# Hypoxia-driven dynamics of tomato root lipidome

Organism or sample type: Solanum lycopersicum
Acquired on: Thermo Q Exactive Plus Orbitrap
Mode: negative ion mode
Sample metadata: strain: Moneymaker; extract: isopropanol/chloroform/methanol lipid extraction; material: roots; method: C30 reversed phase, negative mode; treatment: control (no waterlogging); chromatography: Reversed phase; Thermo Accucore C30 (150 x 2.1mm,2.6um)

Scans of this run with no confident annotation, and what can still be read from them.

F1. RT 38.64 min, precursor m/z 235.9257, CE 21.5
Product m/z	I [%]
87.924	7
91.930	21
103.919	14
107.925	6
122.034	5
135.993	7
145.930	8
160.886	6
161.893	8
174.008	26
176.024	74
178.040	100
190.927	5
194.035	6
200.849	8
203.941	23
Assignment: Likely inorganic or metal-containing ion. The spectrum may be mixed.

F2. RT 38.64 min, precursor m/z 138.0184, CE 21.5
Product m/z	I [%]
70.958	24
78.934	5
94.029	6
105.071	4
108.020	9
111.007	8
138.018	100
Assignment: Likely inorganic or metal-containing ion. A better scan would help confirm this.

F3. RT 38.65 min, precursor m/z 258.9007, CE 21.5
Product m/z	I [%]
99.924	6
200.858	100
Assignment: Likely inorganic or metal-containing ion. A better scan would help confirm this.

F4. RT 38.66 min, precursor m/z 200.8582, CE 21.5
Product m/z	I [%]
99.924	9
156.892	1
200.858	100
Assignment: Likely inorganic or metal-containing ion. A better scan would help confirm this.

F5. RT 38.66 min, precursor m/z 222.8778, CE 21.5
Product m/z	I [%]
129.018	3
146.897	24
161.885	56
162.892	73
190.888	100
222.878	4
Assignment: Likely inorganic or metal-containing ion.

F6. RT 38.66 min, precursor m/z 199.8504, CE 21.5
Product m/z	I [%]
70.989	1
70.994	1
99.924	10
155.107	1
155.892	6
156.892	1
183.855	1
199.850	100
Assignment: Likely inorganic or metal-containing ion.

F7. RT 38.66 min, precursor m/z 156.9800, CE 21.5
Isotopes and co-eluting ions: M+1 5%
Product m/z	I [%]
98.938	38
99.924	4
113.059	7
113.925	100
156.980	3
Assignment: Likely inorganic or metal-containing ion.

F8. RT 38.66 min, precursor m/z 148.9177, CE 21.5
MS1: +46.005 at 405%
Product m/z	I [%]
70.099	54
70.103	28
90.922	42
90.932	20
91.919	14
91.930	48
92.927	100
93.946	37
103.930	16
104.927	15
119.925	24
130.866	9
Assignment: Likely inorganic or metal-containing ion.

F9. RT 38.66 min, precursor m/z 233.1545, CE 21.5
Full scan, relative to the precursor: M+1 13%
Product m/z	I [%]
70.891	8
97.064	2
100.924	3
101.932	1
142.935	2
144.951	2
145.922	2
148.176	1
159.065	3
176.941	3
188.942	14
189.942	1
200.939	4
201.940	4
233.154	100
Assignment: Likely inorganic or metal-containing ion. A better scan would help confirm this.

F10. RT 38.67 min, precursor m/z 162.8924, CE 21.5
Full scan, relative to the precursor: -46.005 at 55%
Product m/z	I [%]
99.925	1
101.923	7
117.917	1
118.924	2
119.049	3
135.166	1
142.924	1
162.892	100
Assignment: Likely inorganic or metal-containing ion.

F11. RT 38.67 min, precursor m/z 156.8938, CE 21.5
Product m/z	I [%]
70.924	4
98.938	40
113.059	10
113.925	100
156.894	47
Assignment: Likely inorganic or metal-containing ion. The spectrum may be mixed.

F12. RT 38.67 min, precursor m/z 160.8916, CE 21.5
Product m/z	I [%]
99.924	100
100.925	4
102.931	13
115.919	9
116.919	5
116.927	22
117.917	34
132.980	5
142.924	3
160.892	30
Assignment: Likely inorganic or metal-containing ion. The spectrum may be mixed.

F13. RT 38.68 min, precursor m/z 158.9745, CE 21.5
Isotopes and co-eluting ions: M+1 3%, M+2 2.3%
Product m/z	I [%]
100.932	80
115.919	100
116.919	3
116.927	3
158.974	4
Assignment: Likely inorganic or metal-containing ion.

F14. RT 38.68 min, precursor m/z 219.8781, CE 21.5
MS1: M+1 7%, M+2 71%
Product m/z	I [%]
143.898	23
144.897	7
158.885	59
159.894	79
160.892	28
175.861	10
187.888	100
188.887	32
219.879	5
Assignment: Likely inorganic or metal-containing ion.

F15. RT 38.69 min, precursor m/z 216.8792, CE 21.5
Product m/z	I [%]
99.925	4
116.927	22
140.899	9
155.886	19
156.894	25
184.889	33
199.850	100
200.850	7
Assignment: Likely inorganic or metal-containing ion. The spectrum may be mixed.

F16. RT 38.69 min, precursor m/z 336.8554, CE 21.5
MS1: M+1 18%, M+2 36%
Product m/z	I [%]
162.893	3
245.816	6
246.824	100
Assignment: Likely inorganic or metal-containing ion.

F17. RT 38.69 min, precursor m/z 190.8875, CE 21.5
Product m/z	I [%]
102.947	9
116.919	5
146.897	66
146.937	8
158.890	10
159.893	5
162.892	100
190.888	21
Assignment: Likely inorganic or metal-containing ion.

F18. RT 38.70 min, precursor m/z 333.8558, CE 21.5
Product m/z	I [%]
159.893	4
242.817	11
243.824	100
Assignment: Likely inorganic or metal-containing ion. A better scan would help confirm this.

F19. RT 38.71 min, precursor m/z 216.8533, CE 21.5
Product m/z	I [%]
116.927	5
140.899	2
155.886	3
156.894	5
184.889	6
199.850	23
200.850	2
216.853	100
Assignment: Likely inorganic or metal-containing ion.
